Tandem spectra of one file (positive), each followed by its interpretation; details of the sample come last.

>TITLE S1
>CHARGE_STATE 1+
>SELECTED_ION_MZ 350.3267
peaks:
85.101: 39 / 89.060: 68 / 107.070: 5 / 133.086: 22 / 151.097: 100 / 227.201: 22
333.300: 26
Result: [M+NH4]+ of C19H40O4; a weak lead is 2-[2-(2-tridecoxyethoxy)ethoxy]ethanol, CCCCCCCCCCCCCOCCOCCOCCO or something close to it. Likely class: Organooxygen compounds. tR 11.0 min.
Candidates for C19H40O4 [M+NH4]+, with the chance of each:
0.56 2-[2-(2-tridecoxyethoxy)ethoxy]ethanol, CCCCCCCCCCCCCOCCOCCOCCO
0.44 not listed
Peak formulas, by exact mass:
m/z 85.101 C6H13+
m/z 107.070 C4H11O3+
m/z 151.097 C6H15O4+
m/z 333.300 C19H41O4+ loss of NH3

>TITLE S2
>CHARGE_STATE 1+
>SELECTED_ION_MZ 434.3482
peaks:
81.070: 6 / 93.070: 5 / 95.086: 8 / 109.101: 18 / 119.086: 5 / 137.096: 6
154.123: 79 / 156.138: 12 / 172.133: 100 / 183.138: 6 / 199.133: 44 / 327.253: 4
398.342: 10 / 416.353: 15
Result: Tentative composition C23H48NO6+. This scan alone may not settle the call. tR 11.2 min.
Peak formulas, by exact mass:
m/z 81.070 C6H9+
m/z 93.070 C7H9+
m/z 95.086 C7H11+
m/z 109.101 C8H13+
m/z 119.086 C9H11+
m/z 137.096 C9H13O+
m/z 154.123 C9H16NO+
m/z 156.138 C9H18NO+
m/z 172.133 C9H18NO2+
m/z 183.138 C11H19O2+
m/z 199.133 C11H19O3+

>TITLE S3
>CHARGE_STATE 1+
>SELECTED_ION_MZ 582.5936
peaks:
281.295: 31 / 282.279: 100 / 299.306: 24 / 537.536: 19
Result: C36H76N3O2+; most likely C36H72N2O2 as [M+NH4]+. No structure assigned. tR 11.2 min.
Candidates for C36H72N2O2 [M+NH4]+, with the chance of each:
0.62 N-[2-(hexadecanoylamino)ethyl]octadecanamide, CCCCCCCCCCCCCCCCCC(=O)NCCNC(=O)CCCCCCCCCCCCCCC
0.38 not listed
Peak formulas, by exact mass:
m/z 281.295 C18H37N2+
m/z 282.279 C18H36NO+
m/z 299.306 C18H39N2O+
m/z 537.536 C34H69N2O2+ loss of C2H7N

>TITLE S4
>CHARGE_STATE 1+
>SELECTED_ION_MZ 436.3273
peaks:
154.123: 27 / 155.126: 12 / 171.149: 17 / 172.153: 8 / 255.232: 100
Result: Tentative composition C22H46NO7+. This ion alone may not settle the call. tR 11.1 min.
Peak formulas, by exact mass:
m/z 154.123 C9H16NO+
m/z 255.232 C16H31O2+

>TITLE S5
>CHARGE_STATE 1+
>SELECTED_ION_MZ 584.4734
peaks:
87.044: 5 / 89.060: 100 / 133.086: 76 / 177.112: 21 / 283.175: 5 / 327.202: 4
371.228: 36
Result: [M+NH4]+ of C30H62O9; a weak lead is CCCCCCCCCCCCCCOCCOCCOCCOCCOCCOCCOCCOCCO or something close to it. tR 11.3 min.
Candidates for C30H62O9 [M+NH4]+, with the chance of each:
0.60 CCCCCCCCCCCCCCOCCOCCOCCOCCOCCOCCOCCOCCO
0.40 not listed
Peak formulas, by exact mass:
m/z 87.044 C4H7O2+
m/z 89.060 C4H9O2+
m/z 133.086 C6H13O3+
m/z 177.112 C8H17O4+
m/z 283.175 C12H27O7+
m/z 327.202 C14H31O8+
m/z 371.228 C16H35O9+

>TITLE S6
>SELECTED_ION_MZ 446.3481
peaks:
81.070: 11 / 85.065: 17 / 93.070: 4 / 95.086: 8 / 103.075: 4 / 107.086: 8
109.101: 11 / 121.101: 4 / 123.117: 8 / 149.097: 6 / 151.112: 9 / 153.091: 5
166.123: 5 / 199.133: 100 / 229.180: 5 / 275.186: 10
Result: C24H48NO6+; most likely C24H44O6 as [M+NH4]+. No structure assigned. tR 11.1 min.
Peak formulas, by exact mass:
m/z 81.070 C6H9+
m/z 85.065 C5H9O+
m/z 93.070 C7H9+
m/z 95.086 C7H11+
m/z 103.075 C5H11O2+
m/z 107.086 C8H11+
m/z 109.101 C8H13+
m/z 121.101 C9H13+
m/z 123.117 C9H15+
m/z 149.097 C10H13O+
m/z 151.112 C10H15O+
m/z 153.091 C9H13O2+
m/z 166.123 C10H16NO+
m/z 199.133 C11H19O3+
m/z 229.180 C13H25O3+
m/z 275.186 C14H27O5+

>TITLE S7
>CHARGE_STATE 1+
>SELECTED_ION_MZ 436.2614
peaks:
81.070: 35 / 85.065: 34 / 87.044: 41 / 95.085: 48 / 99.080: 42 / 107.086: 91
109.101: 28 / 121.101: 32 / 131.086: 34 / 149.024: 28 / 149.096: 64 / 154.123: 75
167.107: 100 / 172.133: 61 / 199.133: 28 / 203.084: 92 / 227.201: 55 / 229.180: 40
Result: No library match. Candidate ion formulas, none certain: C24H39NO4P+ 0.26. By mass alone: 167.107 C10H15O2+, 154.123 C9H16NO+, 149.096 C10H13O+, 131.086 C10H11+, 121.101 C9H13+, 109.101 C8H13+, 107.086 C8H11+, 99.080 C6H11O+, 95.085 C7H11+, 87.044 C4H7O2+, 85.065 C5H9O+, 81.070 C6H9+. tR 11.0 min.

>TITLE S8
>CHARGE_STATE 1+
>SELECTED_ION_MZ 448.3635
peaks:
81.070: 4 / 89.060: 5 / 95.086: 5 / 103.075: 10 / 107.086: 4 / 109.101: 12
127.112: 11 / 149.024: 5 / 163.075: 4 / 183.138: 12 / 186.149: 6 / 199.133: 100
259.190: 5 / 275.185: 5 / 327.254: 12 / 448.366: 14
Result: C24H50NO6+; most likely C24H46O6 as [M+NH4]+. No structure assigned. This scan alone may not settle the call. tR 11.1 min.
Peak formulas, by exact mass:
m/z 81.070 C6H9+
m/z 95.086 C7H11+
m/z 103.075 C5H11O2+
m/z 107.086 C8H11+
m/z 109.101 C8H13+
m/z 127.112 C8H15O+
m/z 163.075 C10H11O2+
m/z 183.138 C11H19O2+
m/z 186.149 C10H20NO2+
m/z 199.133 C11H19O3+
m/z 259.190 C14H27O4+
m/z 275.185 C14H27O5+
m/z 448.366 C24H50NO6+ (precursor)

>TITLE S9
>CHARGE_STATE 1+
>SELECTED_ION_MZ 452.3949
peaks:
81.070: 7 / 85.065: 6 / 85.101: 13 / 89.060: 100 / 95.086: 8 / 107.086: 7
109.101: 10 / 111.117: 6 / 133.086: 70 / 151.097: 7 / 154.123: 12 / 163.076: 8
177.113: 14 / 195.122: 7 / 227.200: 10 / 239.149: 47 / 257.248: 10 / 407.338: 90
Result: [M+NH4]+ of C24H50O6; a weak lead is CCCCCCCCCCCCCCOCCOCCOCCOCCOCCO or something close to it. Likely class: Organooxygen compounds. tR 11.0 min.
Candidates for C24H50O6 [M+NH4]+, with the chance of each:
0.27 CCCCCCCCCCCCCCOCCOCCOCCOCCOCCO
0.73 not listed
Peak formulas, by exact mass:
m/z 81.070 C6H9+
m/z 85.065 C5H9O+
m/z 85.101 C6H13+
m/z 95.086 C7H11+
m/z 107.086 C8H11+
m/z 109.101 C8H13+
m/z 111.117 C8H15+
m/z 151.097 C6H15O4+
m/z 154.123 C9H16NO+
m/z 195.122 C8H19O5+
m/z 227.200 C14H27O2+
m/z 239.149 C10H23O6+
m/z 407.338 C22H47O6+ loss of C2H7N

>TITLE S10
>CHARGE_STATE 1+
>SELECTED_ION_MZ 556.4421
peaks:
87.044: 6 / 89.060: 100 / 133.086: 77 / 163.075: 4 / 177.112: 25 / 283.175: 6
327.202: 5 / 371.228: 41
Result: Likely Octaethylene glycol monododecyl ether, CCCCCCCCCCCCOCCOCCOCCOCCOCCOCCOCCOCCO or a close isomer (C28H58O9, [M+NH4]+). tR 10.9 min.
Candidates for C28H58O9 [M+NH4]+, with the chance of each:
0.72 Octaethylene glycol monododecyl ether, CCCCCCCCCCCCOCCOCCOCCOCCOCCOCCOCCOCCO
0.28 not listed
Peak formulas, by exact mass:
m/z 87.044 C4H7O2+
m/z 89.060 C4H9O2+
m/z 133.086 C6H13O3+
m/z 163.075 C10H11O2+
m/z 177.112 C8H17O4+
m/z 283.175 C12H27O7+
m/z 327.202 C14H31O8+
m/z 371.228 C16H35O9+

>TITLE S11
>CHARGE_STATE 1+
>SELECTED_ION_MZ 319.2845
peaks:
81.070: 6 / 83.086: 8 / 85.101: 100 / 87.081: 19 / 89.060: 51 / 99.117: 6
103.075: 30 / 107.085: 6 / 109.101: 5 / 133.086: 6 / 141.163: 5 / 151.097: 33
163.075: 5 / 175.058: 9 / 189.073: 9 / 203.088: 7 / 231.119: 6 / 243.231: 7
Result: [M+H]+ of C18H38O4; a weak lead is Triethylene Glycol Monododecyl Ether, CCCCCCCCCCCCOCCOCCOCCO or something close to it. Likely class: Organooxygen compounds. tR 11.0 min.
Peak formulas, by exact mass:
m/z 81.070 C6H9+
m/z 83.086 C6H11+
m/z 85.101 C6H13+
m/z 87.081 C5H11O+
m/z 99.117 C7H15+
m/z 103.075 C5H11O2+
m/z 107.085 C8H11+
m/z 109.101 C8H13+
m/z 141.163 C10H21+
m/z 151.097 C6H15O4+
m/z 243.231 C15H31O2+ loss of C3H8O2

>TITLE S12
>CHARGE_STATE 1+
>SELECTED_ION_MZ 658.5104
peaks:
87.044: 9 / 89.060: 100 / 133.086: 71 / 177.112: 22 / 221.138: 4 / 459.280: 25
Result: C33H72NO11+; most likely C33H68O11 as [M+NH4]+. No structure assigned. tR 11.1 min.
Candidates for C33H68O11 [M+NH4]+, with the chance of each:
0.23 C13-Alcohol-10-ethoxylate, CCCCCCCCCCCCCOCCOCCOCCOCCOCCOCCOCCOCCOCCOCCO
0.20 CCCCCCCCCCCC(C)OCCOCCOCCOCCOCCOCCOCCOCCOCCOCCO
0.05 CC(C)CCCCCCCCCCOCCOCCOCCOCCOCCOCCOCCOCCOCCOCCO
0.52 not listed
Peak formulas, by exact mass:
m/z 87.044 C4H7O2+
m/z 89.060 C4H9O2+
m/z 133.086 C6H13O3+
m/z 177.112 C8H17O4+
m/z 221.138 C10H21O5+
m/z 459.280 C20H43O11+

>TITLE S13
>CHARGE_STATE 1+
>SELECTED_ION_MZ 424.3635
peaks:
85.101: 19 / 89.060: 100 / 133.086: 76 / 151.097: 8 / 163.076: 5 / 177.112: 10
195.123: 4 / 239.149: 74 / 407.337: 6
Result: Likely Laureth-5, CCCCCCCCCCCCOCCOCCOCCOCCOCCO or a close isomer (C22H46O6, [M+NH4]+). tR 11.0 min.
Candidates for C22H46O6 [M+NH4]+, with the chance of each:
0.80 Laureth-5, CCCCCCCCCCCCOCCOCCOCCOCCOCCO
0.20 not listed
Peak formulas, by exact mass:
m/z 85.101 C6H13+
m/z 151.097 C6H15O4+
m/z 195.123 C8H19O5+
m/z 239.149 C10H23O6+
m/z 407.337 C22H47O6+ loss of NH3

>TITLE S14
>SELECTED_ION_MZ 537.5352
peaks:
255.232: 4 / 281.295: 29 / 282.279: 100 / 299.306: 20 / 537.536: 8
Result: Likely N-[2-(hexadecanoylamino)ethyl]hexadecanamide, CCCCCCCCCCCCCCCC(=O)NCCNC(=O)CCCCCCCCCCCCCCC or a close isomer (C34H68N2O2, [M+H]+). tR 11.3 min.
Candidates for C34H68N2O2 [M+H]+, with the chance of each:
0.73 N-[2-(hexadecanoylamino)ethyl]hexadecanamide, CCCCCCCCCCCCCCCC(=O)NCCNC(=O)CCCCCCCCCCCCCCC
0.04 2-hexyl-N-[2-(2-hexyldecanoylamino)ethyl]decanamide, CCCCCCCCC(CCCCCC)C(=O)NCCNC(=O)C(CCCCCC)CCCCCCCC
0.23 not listed
Peak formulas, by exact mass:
m/z 255.232 C16H31O2+
m/z 281.295 C18H37N2+
m/z 282.279 C18H36NO+
m/z 299.306 C18H39N2O+
m/z 537.536 C34H69N2O2+ (precursor)

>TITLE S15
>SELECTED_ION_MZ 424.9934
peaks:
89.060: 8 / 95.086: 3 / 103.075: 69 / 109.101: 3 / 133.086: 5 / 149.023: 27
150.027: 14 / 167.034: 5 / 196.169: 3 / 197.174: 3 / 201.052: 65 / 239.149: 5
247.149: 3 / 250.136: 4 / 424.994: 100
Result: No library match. No confident formula. By mass alone: 133.086 C6H13O3+, 103.075 C5H11O2+, 89.060 C4H9O2+. tR 11.2 min.

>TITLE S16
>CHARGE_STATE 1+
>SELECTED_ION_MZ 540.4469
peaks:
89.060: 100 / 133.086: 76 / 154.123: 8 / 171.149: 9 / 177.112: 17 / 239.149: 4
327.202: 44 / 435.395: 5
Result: [M+NH4]+ of C28H58O8; a weak lead is CCCCCCCCCCCCCCOCCOCCOCCOCCOCCOCCOCCO or something close to it. tR 11.3 min.
Candidates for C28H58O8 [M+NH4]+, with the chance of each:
0.60 CCCCCCCCCCCCCCOCCOCCOCCOCCOCCOCCOCCO
0.40 not listed
Peak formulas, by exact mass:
m/z 154.123 C9H16NO+
m/z 239.149 C10H23O6+
m/z 327.202 C14H31O8+

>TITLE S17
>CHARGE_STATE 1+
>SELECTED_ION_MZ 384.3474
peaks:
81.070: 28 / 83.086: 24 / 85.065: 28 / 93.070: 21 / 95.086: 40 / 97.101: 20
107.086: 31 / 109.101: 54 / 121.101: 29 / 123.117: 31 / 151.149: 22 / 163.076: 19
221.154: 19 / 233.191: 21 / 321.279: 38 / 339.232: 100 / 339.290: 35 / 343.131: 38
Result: Tentative composition C23H46NO3+. tR 10.8 min.
Peak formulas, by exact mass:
m/z 81.070 C6H9+
m/z 83.086 C6H11+
m/z 85.065 C5H9O+
m/z 93.070 C7H9+
m/z 95.086 C7H11+
m/z 97.101 C7H13+
m/z 107.086 C8H11+
m/z 109.101 C8H13+
m/z 121.101 C9H13+
m/z 123.117 C9H15+
m/z 151.149 C11H19+
m/z 321.279 C21H37O2+ loss of C2H9NO
m/z 339.290 C21H39O3+ loss of C2H7N

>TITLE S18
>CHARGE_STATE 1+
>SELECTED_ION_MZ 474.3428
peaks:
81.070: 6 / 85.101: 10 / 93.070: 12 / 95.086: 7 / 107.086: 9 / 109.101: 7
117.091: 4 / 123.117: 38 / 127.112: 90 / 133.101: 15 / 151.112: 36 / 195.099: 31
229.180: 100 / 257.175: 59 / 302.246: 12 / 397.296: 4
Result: Tentative composition C25H48NO7+. tR 10.9 min.
Peak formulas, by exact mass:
m/z 81.070 C6H9+
m/z 85.101 C6H13+
m/z 93.070 C7H9+
m/z 95.086 C7H11+
m/z 107.086 C8H11+
m/z 109.101 C8H13+
m/z 117.091 C6H13O2+
m/z 123.117 C9H15+
m/z 127.112 C8H15O+
m/z 133.101 C10H13+
m/z 151.112 C10H15O+
m/z 229.180 C13H25O3+
m/z 257.175 C14H25O4+
m/z 397.296 C23H41O5+ loss of C2H7NO2

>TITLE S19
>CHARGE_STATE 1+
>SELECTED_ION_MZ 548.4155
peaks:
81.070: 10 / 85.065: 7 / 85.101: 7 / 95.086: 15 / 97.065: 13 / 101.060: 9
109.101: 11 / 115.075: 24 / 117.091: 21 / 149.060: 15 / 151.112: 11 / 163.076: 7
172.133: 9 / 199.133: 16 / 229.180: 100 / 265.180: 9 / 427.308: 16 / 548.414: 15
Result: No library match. Candidate ion formulas, none certain: C29H58NO8+ 0.76. If C29H58NO8+: fragments: 265.180 C16H25O3+, 229.180 C13H25O3+, 199.133 C11H19O3+, 172.133 C9H18NO2+, 163.076 C10H11O2+, 151.112 C10H15O+, 149.060 C9H9O2+, 117.091 C6H13O2+, 115.075 C6H11O2+, 109.101 C8H13+, 101.060 C5H9O2+, 97.065 C6H9O+, 95.086 C7H11+, 85.101 C6H13+, 85.065 C5H9O+, 81.070 C6H9+. tR 11.2 min.

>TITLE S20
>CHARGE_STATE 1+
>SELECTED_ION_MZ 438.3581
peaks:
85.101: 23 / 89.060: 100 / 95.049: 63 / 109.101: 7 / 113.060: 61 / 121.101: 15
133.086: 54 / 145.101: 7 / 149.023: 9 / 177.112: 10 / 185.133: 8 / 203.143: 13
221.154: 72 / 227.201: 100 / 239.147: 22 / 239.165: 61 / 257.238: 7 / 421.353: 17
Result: Tentative composition C26H48NO4+. This ion alone may not settle the call. tR 11.1 min.
Peak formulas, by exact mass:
m/z 85.101 C6H13+
m/z 95.049 C6H7O+
m/z 109.101 C8H13+
m/z 113.060 C6H9O2+
m/z 121.101 C9H13+
m/z 145.101 C11H13+
m/z 149.023 C8H5O3+
m/z 185.133 C14H17+
m/z 203.143 C14H19O+
m/z 221.154 C14H21O2+
m/z 227.201 C14H27O2+
m/z 239.165 C14H23O3+

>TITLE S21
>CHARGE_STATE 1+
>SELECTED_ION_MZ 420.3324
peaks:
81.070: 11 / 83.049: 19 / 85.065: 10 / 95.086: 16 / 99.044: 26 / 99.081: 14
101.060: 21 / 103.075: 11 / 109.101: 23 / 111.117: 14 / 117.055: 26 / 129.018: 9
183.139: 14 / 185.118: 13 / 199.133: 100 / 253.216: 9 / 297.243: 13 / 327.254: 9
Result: Tentative composition C22H46NO6+. tR 10.9 min.
Peak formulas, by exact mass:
m/z 81.070 C6H9+
m/z 83.049 C5H7O+
m/z 85.065 C5H9O+
m/z 95.086 C7H11+
m/z 99.044 C5H7O2+
m/z 99.081 C6H11O+
m/z 101.060 C5H9O2+
m/z 103.075 C5H11O2+
m/z 109.101 C8H13+
m/z 111.117 C8H15+
m/z 117.055 C5H9O3+
m/z 129.018 C5H5O4+
m/z 183.139 C11H19O2+
m/z 185.118 C10H17O3+
m/z 199.133 C11H19O3+
m/z 327.254 C19H35O4+ loss of C3H11NO2

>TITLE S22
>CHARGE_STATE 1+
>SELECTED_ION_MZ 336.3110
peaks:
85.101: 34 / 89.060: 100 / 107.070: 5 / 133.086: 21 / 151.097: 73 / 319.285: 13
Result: Likely Triethylene Glycol Monododecyl Ether, CCCCCCCCCCCCOCCOCCOCCO or a close isomer (C18H38O4, [M+NH4]+). tR 11.0 min.
Candidates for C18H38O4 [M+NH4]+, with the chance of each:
0.72 Triethylene Glycol Monododecyl Ether, CCCCCCCCCCCCOCCOCCOCCO
0.06 2-[2-[2-(10-methylundecoxy)ethoxy]ethoxy]ethanol, CC(C)CCCCCCCCCOCCOCCOCCO
0.05 2-[2-[2-(3-methylundecoxy)ethoxy]ethoxy]ethanol, CCCCCCCCC(C)CCOCCOCCOCCO
0.04 2-[2-[2-(9-methylundecoxy)ethoxy]ethoxy]ethanol, CCC(C)CCCCCCCCOCCOCCOCCO
0.03 2-[2-[2-(5-methylundecoxy)ethoxy]ethoxy]ethanol, CCCCCCC(C)CCCCOCCOCCOCCO
0.10 not listed
Peak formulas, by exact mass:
m/z 85.101 C6H13+
m/z 107.070 C4H11O3+
m/z 151.097 C6H15O4+
m/z 319.285 C18H39O4+ loss of NH3

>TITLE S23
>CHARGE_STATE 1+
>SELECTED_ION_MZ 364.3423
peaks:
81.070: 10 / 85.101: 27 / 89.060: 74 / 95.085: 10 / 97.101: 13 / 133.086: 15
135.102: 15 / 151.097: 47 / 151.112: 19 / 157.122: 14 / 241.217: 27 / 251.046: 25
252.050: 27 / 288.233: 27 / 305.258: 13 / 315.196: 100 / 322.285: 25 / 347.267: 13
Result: C20H46NO4+; most likely C20H42O4 as [M+NH4]+. No structure assigned. tR 11.0 min.

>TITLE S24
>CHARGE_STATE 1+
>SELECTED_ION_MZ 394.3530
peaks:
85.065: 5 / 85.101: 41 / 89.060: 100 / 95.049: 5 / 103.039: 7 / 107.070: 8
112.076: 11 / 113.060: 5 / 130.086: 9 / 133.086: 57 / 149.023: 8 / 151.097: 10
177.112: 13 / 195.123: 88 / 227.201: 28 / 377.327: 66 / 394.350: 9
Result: C21H48NO5+; most likely C21H44O5 as [M+NH4]+. No structure assigned. tR 11.0 min.
Candidates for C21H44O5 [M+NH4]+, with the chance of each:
0.13 2-[2-[2-(2-tridecoxyethoxy)ethoxy]ethoxy]ethanol, CCCCCCCCCCCCCOCCOCCOCCOCCO
0.06 2-[2-[2-(2-tridecan-7-yloxyethoxy)ethoxy]ethoxy]ethanol, CCCCCCC(CCCCCC)OCCOCCOCCOCCO
0.04 CCCCCCCCCCCC(C)OCCOCCOCCOCCO (in silico)
0.77 not listed
Peak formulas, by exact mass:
m/z 85.065 C5H9O+
m/z 85.101 C6H13+
m/z 95.049 C6H7O+
m/z 103.039 C4H7O3+
m/z 107.070 C4H11O3+
m/z 113.060 C6H9O2+
m/z 151.097 C6H15O4+
m/z 195.123 C8H19O5+
m/z 377.327 C21H45O5+ loss of NH3
m/z 394.350 C21H48NO5+ (precursor)

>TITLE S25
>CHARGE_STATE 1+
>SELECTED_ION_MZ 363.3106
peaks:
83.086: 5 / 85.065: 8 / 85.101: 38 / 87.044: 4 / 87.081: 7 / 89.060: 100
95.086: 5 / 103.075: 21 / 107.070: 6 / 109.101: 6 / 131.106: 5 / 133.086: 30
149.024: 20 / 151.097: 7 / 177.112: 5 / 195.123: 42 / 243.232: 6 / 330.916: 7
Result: [M+H]+ of C20H42O5; a weak lead is 3,6,9,12-Tetraoxatetracosan-1-ol, CCCCCCCCCCCCOCCOCCOCCOCCO or something close to it. tR 10.9 min.
Candidates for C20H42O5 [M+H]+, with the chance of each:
0.29 3,6,9,12-Tetraoxatetracosan-1-ol, CCCCCCCCCCCCOCCOCCOCCOCCO
0.03 2-[2-[2-[2-(3-methylundecoxy)ethoxy]ethoxy]ethoxy]ethanol, CCCCCCCCC(C)CCOCCOCCOCCOCCO
0.68 not listed
Peak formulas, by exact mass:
m/z 83.086 C6H11+
m/z 85.065 C5H9O+
m/z 85.101 C6H13+
m/z 87.044 C4H7O2+
m/z 87.081 C5H11O+
m/z 95.086 C7H11+
m/z 103.075 C5H11O2+
m/z 107.070 C4H11O3+
m/z 109.101 C8H13+
m/z 131.106 C7H15O2+
m/z 151.097 C6H15O4+
m/z 195.123 C8H19O5+
m/z 243.232 C15H31O2+

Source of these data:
Source given for the study: environmental samples
Acquired on: Q Exactive
Study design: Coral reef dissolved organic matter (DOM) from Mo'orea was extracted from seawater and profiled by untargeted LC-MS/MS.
Method: Q Exactive LC-MS/MS, PPL extract
Setting: coral reef, Mo'orea
Material: seawater DOM (PPL extract)
Study: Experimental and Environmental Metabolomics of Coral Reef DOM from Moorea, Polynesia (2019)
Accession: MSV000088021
